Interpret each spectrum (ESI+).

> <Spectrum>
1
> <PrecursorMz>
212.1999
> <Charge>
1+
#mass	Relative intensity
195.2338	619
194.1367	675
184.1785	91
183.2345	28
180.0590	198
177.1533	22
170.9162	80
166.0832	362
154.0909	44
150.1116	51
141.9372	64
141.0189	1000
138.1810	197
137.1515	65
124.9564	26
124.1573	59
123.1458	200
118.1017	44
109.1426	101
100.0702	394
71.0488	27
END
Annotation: Best ion formula, uncertain: C13H26NO+. Much of the strong signal is not assigned to this ion. Observed at 88.9 min.

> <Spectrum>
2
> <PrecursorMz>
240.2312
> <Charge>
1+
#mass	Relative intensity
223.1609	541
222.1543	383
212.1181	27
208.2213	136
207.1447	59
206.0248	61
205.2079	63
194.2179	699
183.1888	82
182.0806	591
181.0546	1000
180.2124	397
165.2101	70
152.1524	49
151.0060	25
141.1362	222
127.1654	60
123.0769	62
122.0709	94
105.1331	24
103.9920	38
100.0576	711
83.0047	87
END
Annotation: Best ion formula, uncertain: C15H30NO+. Much of the strong signal is not assigned to this ion. Observed at 89.0 min.

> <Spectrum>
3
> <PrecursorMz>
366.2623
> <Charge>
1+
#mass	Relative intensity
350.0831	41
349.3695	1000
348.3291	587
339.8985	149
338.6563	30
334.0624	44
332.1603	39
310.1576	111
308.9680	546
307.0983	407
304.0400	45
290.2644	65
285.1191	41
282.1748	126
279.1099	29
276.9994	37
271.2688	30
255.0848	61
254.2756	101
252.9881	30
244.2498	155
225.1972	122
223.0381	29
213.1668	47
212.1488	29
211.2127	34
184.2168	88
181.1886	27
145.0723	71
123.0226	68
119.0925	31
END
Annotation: Best ion formula, uncertain: C21H36NO4+. This scan alone may not settle the call. Much of the strong signal is not assigned to this ion. Observed at 89.2 min.

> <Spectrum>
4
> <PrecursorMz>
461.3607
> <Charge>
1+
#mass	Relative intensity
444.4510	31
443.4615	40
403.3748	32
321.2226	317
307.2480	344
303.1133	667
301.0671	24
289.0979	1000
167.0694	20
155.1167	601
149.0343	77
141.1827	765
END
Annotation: Best ion formula, uncertain: C29H49O4+. This ion alone may not settle the call. Much of the strong signal is not assigned to this ion. Observed at 89.2 min.

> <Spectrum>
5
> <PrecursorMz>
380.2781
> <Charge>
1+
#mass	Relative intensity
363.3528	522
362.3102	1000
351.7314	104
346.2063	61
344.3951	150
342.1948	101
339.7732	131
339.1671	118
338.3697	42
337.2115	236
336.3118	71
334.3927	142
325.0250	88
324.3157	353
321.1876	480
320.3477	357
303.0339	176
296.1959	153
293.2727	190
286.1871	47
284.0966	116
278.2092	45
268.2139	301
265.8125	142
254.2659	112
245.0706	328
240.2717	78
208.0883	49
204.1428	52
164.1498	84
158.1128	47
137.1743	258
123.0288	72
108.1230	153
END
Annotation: Best ion formula, uncertain: C22H38NO4+. Much of the strong signal is not assigned to this ion. Observed at 89.2 min.

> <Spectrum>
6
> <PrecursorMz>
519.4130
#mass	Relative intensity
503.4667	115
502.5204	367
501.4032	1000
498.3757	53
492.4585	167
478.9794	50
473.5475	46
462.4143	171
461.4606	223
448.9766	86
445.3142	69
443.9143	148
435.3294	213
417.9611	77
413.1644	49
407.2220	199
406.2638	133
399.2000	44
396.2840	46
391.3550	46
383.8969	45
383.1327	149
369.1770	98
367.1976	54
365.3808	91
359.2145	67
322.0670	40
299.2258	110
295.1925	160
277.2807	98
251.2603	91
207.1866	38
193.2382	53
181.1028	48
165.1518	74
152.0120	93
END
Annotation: Best ion formula, uncertain: C31H55N2O4+. Observed at 89.4 min.

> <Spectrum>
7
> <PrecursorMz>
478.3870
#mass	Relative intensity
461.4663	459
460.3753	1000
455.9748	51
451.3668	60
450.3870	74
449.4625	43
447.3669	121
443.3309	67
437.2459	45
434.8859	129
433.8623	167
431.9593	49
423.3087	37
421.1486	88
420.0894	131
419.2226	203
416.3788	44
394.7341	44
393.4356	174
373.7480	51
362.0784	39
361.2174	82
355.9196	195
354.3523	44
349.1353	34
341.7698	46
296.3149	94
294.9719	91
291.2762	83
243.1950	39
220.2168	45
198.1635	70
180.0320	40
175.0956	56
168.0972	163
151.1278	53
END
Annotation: Best ion formula, uncertain: C29H52NO4+. Observed at 89.4 min.

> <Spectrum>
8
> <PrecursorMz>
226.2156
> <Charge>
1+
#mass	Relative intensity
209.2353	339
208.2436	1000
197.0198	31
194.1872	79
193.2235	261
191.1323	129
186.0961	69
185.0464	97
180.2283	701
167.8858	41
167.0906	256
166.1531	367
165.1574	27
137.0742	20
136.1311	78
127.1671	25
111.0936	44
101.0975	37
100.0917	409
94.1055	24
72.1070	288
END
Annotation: Best ion formula, uncertain: C14H28NO+. This scan alone may not settle the call. Much of the strong signal is not assigned to this ion. Observed at 89.5 min.

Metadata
Sample origin: Homo sapiens
Mass spectrometer: LTQ Orbitrap Velos
Preparation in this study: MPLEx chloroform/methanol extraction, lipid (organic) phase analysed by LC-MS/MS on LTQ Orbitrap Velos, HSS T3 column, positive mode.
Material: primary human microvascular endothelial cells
Treatment: icMERS-CoV infection
Method: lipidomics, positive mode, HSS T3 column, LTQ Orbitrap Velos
Extract: MPLEx chloroform phase (lipids)
Time: 24 h
Title: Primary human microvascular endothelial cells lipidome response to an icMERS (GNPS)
